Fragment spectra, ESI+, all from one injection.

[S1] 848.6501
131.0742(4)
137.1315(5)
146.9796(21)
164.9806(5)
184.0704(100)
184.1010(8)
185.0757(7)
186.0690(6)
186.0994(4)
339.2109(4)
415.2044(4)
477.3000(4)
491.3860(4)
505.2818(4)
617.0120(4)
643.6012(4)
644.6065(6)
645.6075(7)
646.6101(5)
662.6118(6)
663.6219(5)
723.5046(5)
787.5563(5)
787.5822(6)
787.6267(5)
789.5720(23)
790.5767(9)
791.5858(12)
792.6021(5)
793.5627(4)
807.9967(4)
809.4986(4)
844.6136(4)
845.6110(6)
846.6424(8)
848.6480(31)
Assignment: Tentative composition C50H91NO7P+. It comes off at 8.5 min.

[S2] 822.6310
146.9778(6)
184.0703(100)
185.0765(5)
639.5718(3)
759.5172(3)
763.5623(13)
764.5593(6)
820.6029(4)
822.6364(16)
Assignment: Tentative composition C48H89NO7P+. A better scan would help confirm this. It comes off at 8.5 min.

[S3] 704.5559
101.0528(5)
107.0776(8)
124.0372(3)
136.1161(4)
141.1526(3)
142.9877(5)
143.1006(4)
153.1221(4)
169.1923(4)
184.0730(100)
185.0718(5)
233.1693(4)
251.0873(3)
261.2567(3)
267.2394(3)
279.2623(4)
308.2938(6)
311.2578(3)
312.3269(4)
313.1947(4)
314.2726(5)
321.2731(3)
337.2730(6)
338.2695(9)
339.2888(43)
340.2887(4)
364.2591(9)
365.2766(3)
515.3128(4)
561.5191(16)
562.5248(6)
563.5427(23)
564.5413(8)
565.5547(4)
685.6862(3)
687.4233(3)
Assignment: Tentative composition C39H79NO7P+. Class: Glycerophospholipids. (p = 0.87). It comes off at 8.8 min.
Assigned peaks: 565.5547: C37H73O3+ | 563.5427: C37H71O3+ | 364.2591: C18H39NO4P+ | 339.2888: C21H39O3+ | 338.2695: C20H36NO3+ | 337.2730: C21H37O3+ | 312.3269: C20H42NO+ | 308.2938: C20H38NO+ | 142.9877: C5H4O3P+

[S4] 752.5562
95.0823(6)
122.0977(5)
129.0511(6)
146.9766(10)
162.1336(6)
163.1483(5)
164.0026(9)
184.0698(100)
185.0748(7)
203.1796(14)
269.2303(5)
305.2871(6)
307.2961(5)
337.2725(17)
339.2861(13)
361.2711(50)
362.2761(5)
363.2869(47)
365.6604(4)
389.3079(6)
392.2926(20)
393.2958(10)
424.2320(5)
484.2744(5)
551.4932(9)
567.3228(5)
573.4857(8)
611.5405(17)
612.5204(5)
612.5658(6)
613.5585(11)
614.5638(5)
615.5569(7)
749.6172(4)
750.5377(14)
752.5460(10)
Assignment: The ion is C43H79NO7P+. Class: Glycerophospholipids. (p = 0.98). It comes off at 8.5 min.
Assigned peaks: 613.5585: C41H73O3+ | 611.5405: C41H71O3+ | 573.4857: C37H65O4+ | 393.2958: C24H41O4+ | 363.2869: C23H39O3+ | 361.2711: C23H37O3+ | 339.2861: C21H39O3+ | 337.2725: C21H37O3+ | 307.2961: C21H39O+ | 203.1796: C15H23+ | 163.1483: C12H19+

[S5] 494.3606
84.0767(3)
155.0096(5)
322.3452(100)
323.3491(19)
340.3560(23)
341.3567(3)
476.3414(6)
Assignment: A weak lead: LPE O-20:1, C25H52NO6P, [M+H]+. A better scan would help confirm this. (p = 0.68). It comes off at 8.3 min.
Assigned peaks: 340.3560: C22H46NO+ | 322.3452: C22H44N+ | 155.0096: C3H8O5P+

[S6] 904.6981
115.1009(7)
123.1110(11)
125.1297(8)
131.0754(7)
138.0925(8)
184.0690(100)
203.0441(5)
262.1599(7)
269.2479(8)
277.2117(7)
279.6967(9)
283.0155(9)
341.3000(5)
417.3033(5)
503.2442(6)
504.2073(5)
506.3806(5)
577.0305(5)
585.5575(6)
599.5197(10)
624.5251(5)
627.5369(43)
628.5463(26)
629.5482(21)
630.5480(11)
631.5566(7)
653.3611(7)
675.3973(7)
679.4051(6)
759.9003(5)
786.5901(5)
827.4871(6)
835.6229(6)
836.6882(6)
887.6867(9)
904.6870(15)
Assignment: Tentative composition C50H99NO10P+. It comes off at 8.9 min.

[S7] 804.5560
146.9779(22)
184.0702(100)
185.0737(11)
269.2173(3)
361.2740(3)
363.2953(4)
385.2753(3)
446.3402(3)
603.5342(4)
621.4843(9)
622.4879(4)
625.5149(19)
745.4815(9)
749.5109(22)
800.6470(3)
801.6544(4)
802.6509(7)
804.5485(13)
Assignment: Tentative composition C46H79NO8P+. A better scan would help confirm this. It comes off at 8.9 min.

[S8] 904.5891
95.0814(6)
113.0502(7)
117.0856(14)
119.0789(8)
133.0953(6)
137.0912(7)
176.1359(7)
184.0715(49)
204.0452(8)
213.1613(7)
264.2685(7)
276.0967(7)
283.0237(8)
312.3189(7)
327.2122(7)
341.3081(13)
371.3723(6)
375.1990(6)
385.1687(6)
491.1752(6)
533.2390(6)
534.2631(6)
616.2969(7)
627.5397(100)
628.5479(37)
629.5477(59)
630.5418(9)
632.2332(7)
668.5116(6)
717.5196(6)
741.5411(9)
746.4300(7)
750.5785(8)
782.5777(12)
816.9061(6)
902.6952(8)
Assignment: Tentative composition C47H87NO13P+. (p = 0.71). It comes off at 8.1 min.
Assigned peaks: 782.5777: C44H80NO10+ | 750.5785: C44H81NO6P+ | 741.5411: C42H78O8P+ | 630.5418: C40H72NO4+ | 629.5477: C41H73O4+ | 534.2631: C21H45NO12P+ | 375.1990: C18H31O8+ | 327.2122: C25H27+ | 264.2685: C18H34N+ | 213.1613: C16H21+

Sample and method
Species: Homo sapiens
MS platform: maXis
Study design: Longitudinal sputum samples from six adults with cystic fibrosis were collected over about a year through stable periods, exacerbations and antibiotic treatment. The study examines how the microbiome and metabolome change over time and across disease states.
Sample metadata: method: Bruker maXis Impact II, C18 reversed-phase LC-MS/MS; extract: ethyl acetate and methanol; material: sputum; clinical group: cystic fibrosis
Title: Longitudinal CF Sputum Samples
Tags: Cystic Fibrosis
